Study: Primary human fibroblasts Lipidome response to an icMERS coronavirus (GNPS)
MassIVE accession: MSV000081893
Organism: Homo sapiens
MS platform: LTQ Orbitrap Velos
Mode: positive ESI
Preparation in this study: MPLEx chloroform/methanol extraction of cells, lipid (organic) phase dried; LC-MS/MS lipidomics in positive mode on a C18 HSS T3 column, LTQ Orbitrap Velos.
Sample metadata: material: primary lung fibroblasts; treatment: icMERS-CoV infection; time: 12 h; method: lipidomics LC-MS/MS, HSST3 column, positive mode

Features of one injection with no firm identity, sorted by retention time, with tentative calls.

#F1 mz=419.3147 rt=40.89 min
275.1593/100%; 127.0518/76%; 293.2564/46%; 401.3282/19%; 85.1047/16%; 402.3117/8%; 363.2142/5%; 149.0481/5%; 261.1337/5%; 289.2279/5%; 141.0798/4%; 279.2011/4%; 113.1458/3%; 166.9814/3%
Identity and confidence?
The ion is C26H43O4+. A better scan would help confirm this. Much of the strong signal is not assigned to this ion.

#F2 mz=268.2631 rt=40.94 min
268.2627/100% = C17H34NO+ (precursor); 233.2256/25% = C17H29+ (loss of H2O + NH3); 251.2362/24% = C17H31O+ (loss of NH3); 97.1011/11% = C7H13+; 114.0912/8% = C6H12NO+; 135.1165/8% = C10H15+; 149.1321/7%; 128.1068/7% = C7H14NO+; 111.1166/6% = C8H15+; 163.1478/6%; 109.1010/6% = C8H13+; 95.0854/5% = C7H11+; 142.1223/5% = C8H16NO+; 121.1009/5% = C9H13+
Annotation?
A weak lead: FA 17:1 amide, C17H33NO, [M+H]+.

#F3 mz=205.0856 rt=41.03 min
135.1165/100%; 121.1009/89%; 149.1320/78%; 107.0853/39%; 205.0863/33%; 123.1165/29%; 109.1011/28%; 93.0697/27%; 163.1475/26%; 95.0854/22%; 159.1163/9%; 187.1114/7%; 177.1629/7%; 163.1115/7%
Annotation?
The ion is C12H13O3+.

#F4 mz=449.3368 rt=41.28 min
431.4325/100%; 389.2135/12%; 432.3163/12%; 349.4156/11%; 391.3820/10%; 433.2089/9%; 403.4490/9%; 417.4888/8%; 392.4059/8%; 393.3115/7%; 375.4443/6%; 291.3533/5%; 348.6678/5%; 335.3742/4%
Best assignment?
Ion formula probably C26H45N2O4+.

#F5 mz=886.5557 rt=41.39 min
509.3052/100%; 485.3481/47% = C27H49O7+; 868.9010/22%; 869.8151/12%; 826.7872/8%; 799.7556/7%; 602.4282/6%; 827.8439/6%; 828.9301/6%; 842.6313/4%; 800.7346/4%; 626.7953/4%; 843.5132/4%; 701.7906/4%
Identity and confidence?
Ion formula probably C50H81NO10P+. Another ion of the same compound would help confirm this.

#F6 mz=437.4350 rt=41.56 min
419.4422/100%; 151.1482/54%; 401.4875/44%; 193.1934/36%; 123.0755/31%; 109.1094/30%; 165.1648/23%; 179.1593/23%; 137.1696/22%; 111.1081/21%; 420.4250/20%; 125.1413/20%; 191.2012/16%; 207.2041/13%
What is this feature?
The ion is C29H57O2+. A better scan would help confirm this. Much of the strong signal is not assigned to this ion.

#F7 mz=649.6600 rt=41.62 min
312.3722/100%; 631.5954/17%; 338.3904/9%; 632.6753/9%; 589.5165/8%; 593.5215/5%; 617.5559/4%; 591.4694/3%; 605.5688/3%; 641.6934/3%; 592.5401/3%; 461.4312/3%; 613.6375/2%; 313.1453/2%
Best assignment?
Ion formula probably C42H85N2O2+. A better scan would help confirm this. Much of the strong signal is not assigned to this ion.

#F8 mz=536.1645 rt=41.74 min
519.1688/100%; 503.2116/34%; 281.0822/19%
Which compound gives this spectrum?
Likely siloxane background ion. A better scan would help confirm this.

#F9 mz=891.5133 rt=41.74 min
120.9659/100%; 387.2881/80%; 385.2729/75%; 407.2542/52%; 195.0023/28% = C3H9NaO6P+; 409.2703/25%; 93.0698/20% = C7H9+; 505.2307/18%; 95.0855/18% = C7H11+; 119.0853/17% = C9H11+; 91.0542/16% = C7H7+; 105.0696/15% = C8H9+; 107.0854/14% = C8H11+; 131.0854/13% = C10H11+
Best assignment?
Ion formula probably C50H77NaO10P+. Likely class: Glycerophospholipids.

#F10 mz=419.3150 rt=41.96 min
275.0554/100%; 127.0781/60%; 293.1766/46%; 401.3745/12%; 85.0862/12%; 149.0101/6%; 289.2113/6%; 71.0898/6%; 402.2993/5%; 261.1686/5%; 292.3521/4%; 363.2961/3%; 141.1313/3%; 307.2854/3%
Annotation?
The ion is C26H43O4+. A better scan would help confirm this. Much of the strong signal is not assigned to this ion.

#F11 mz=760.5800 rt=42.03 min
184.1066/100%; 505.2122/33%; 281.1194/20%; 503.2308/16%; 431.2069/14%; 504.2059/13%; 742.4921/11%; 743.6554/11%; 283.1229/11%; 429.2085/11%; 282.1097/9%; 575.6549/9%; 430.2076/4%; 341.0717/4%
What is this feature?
The ion is C42H83NO8P+. A better scan would help confirm this. Much of the strong signal is not assigned to this ion.

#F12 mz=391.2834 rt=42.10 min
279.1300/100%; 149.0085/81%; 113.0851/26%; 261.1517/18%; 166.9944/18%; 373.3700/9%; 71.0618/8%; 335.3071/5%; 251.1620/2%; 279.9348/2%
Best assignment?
Ion formula probably C24H39O4+. A better scan would help confirm this. Much of the strong signal is not assigned to this ion.

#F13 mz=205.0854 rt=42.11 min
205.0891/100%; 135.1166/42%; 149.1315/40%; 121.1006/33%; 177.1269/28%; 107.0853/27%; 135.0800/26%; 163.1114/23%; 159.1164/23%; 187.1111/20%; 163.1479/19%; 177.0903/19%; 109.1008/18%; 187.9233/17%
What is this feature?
The ion is C12H13O3+.

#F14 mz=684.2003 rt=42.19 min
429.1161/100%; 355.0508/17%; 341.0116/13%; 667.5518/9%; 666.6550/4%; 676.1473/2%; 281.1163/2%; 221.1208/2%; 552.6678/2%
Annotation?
Likely siloxane background ion. A better scan would help confirm this.

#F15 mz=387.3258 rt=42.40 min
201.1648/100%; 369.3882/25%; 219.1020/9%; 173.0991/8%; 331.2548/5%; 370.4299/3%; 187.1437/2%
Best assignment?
Ranked ion formulas (unconfirmed): C26H43O2+, score 0.51.

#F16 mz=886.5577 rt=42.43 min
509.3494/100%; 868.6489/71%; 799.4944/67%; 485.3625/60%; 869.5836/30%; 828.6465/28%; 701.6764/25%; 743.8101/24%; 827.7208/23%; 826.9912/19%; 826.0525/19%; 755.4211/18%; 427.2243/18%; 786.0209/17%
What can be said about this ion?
Ion formula probably C50H81NO10P+. Another ion of the same compound would help confirm this.

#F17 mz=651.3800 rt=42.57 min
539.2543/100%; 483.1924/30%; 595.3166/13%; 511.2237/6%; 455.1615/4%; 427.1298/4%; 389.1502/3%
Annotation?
Ranked ion formulas (unconfirmed): C39H56O6P+, score 0.27. Precursor loses C4H8 to 595.3166.

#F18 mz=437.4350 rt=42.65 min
109.1011/100% = C8H13+; 111.1167/84% = C8H15+; 123.1167/78% = C9H15+; 97.1011/69% = C7H13+; 151.1478/62% = C11H19+; 137.1322/48% = C10H17+; 95.0855/45% = C7H11+; 125.1322/34% = C9H17+; 165.1633/21% = C12H21+; 127.1115/19% = C8H15O+; 149.1322/18% = C11H17+; 191.1790/17% = C14H23+; 193.1945/13% = C14H25+; 381.2910/12%
Identity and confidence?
Likely formula C29H56O2 ([M+H]+, ion C29H57O2+).

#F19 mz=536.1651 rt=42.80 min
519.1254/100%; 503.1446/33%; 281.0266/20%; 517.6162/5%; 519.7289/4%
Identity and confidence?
Likely siloxane background ion. A better scan would help confirm this.

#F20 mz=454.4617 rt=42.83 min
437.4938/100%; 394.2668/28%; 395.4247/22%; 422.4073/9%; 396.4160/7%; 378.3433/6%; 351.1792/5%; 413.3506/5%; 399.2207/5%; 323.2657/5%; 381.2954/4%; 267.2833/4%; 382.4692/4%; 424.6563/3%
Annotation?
Ion formula probably C29H60NO2+. Much of the strong signal is not assigned to this ion.

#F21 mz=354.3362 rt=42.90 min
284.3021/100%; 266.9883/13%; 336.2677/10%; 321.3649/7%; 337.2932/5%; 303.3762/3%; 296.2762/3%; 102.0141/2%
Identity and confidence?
Ion formula probably C22H44NO2+. A better scan would help confirm this. Much of the strong signal is not assigned to this ion.

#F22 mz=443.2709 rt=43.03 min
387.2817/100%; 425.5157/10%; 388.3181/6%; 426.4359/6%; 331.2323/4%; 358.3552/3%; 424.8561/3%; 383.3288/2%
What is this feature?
Ranked ion formulas (unconfirmed): C26H39N2O2S+, score 0.08.

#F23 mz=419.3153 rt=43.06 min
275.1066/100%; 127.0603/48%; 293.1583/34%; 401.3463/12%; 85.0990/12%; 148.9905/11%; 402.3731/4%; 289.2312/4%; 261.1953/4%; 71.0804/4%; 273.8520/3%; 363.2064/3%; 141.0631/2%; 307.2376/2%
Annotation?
The ion is C26H43O4+. A better scan would help confirm this. Much of the strong signal is not assigned to this ion.

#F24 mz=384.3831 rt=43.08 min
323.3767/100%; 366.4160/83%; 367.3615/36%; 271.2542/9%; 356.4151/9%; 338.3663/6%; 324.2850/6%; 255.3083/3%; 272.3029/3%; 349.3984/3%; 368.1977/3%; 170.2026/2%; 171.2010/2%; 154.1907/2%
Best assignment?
Ion formula probably C24H50NO2+.

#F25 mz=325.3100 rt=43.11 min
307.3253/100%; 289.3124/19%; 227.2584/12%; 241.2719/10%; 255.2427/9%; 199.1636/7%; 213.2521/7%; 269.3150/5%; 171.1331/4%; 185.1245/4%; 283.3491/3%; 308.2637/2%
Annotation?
The ion is C21H41O2+. A better scan would help confirm this. Much of the strong signal is not assigned to this ion.

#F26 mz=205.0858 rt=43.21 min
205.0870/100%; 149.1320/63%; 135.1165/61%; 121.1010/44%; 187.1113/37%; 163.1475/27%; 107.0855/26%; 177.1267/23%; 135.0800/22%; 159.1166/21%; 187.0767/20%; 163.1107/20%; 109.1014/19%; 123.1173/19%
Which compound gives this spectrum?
The ion is C12H13O3+.

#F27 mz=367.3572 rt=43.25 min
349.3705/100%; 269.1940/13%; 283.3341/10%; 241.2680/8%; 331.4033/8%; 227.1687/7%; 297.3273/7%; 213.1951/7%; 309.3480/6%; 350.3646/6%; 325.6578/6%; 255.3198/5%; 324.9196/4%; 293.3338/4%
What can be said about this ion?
Ion formula probably C24H47O2+. Much of the strong signal is not assigned to this ion.

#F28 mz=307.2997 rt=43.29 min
307.2974/100% = C21H39O+ (precursor); 289.2886/33% = C21H37+ (loss of H2O); 97.1012/27% = C7H13+; 95.0856/26% = C7H11+; 109.1011/22% = C8H13+; 111.1168/18% = C8H15+; 123.1167/16% = C9H15+; 135.1166/15% = C10H15+; 121.1012/14% = C9H13+; 149.1322/11% = C11H17+; 137.1323/9% = C10H17+; 163.1481/8% = C12H19+; 107.0854/6% = C8H11+; 177.1635/6% = C13H21+
Annotation?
The ion is C21H39O+.

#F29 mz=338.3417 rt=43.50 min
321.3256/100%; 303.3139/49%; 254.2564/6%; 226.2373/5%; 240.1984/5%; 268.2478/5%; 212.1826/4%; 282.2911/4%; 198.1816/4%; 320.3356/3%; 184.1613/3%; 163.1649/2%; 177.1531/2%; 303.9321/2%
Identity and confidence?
The ion is C22H44NO+. A better scan would help confirm this. Much of the strong signal is not assigned to this ion.
